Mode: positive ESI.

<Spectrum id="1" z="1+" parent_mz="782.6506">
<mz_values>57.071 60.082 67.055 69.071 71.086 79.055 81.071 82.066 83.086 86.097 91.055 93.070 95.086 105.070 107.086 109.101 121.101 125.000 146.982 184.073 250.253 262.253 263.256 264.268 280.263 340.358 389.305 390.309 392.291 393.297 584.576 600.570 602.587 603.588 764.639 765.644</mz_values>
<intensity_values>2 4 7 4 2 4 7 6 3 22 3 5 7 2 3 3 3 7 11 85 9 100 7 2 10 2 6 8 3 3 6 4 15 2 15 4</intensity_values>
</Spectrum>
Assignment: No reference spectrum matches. No formula scored well. Low-mass fragments fit 95.086 C7H11+, 93.070 C7H9+, 86.097 C5H12N+, 82.066 C5H8N+, 81.071 C6H9+. It comes off at 15.6 min.

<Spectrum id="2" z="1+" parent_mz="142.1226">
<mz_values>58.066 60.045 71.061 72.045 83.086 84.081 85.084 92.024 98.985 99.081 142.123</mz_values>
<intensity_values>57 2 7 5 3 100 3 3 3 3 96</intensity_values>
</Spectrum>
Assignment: Ion C8H16NO+, likely [M+H]+ of C8H15NO; structure open. Confidence 0.72. It comes off at 15.7 min.
Annotated peaks: 142.123: C8H16NO+ (precursor); 84.081: C5H10N+ loss of C3H6O; 72.045: C3H6NO+ loss of C5H10; 58.066: C3H8N+ loss of C5H8O

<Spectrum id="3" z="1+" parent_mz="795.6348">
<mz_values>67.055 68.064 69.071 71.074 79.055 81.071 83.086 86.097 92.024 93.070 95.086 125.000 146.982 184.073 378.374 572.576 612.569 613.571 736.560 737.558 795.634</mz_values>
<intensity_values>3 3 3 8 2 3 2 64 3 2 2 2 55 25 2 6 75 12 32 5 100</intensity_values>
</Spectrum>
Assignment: Composition C44H89N2NaO6P+; not identified further. Confidence 0.94. It comes off at 15.7 min.
Annotated peaks: 795.634: C44H89N2NaO6P+ (precursor); 737.558: C40H79N2NaO6P+ loss of C4H10; 572.576: C37H75NNaO+; 146.982: C2H5NaO4P+; 86.097: C5H12N+; 69.071: C5H9+; 67.055: C5H7+

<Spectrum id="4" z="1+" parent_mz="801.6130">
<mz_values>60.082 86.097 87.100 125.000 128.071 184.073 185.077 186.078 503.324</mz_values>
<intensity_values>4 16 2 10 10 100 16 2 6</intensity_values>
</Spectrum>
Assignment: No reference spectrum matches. No formula scored well. Low-mass fragments fit 128.071 C6H10NO2+, 86.097 C5H12N+. It comes off at 15.7 min.

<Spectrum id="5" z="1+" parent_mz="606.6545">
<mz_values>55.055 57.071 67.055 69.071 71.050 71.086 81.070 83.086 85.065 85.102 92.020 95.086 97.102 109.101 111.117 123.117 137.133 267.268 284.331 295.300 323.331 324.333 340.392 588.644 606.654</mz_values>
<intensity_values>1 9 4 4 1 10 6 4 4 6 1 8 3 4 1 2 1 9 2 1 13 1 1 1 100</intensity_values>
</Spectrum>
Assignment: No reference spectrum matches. No formula scored well. Low-mass fragments fit 111.117 C8H15+, 109.101 C8H13+, 97.102 C7H13+, 95.086 C7H11+, 85.102 C6H13+, 85.065 C5H9O+, 83.086 C6H11+, 81.070 C6H9+, 71.086 C5H11+, 71.050 C4H7O+, 69.071 C5H9+, 67.055 C5H7+. It comes off at 15.7 min.

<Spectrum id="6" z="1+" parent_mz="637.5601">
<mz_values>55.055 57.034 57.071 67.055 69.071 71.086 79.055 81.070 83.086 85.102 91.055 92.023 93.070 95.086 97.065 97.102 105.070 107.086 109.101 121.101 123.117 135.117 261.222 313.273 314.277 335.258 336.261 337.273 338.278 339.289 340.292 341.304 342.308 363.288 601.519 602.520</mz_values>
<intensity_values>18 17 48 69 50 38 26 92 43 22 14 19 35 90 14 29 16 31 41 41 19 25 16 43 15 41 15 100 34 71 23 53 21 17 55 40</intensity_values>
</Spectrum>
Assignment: Tentative composition C39H74NO5+. What was isolated is the M+1 isotope of that ion. Confidence 0.60. It comes off at 15.7 min.

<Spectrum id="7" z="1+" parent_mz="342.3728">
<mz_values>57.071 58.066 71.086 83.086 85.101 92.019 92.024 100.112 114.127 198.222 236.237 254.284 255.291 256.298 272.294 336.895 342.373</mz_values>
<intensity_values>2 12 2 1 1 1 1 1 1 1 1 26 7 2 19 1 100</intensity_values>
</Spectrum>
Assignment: Composition C22H48NO+; not identified further. It comes off at 15.7 min.

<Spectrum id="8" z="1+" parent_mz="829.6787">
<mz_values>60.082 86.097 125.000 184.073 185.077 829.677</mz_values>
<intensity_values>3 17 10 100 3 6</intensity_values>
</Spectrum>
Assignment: Tentative composition C47H94N2O7P+. Confidence 0.64. It comes off at 15.7 min.
Annotated peaks: 829.677: C47H94N2O7P+ (precursor); 184.073: C5H15NO4P+; 125.000: C2H6O4P+; 86.097: C5H12N+

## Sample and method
Source: Homo sapiens
Instrument: Q-Exactive MS
Study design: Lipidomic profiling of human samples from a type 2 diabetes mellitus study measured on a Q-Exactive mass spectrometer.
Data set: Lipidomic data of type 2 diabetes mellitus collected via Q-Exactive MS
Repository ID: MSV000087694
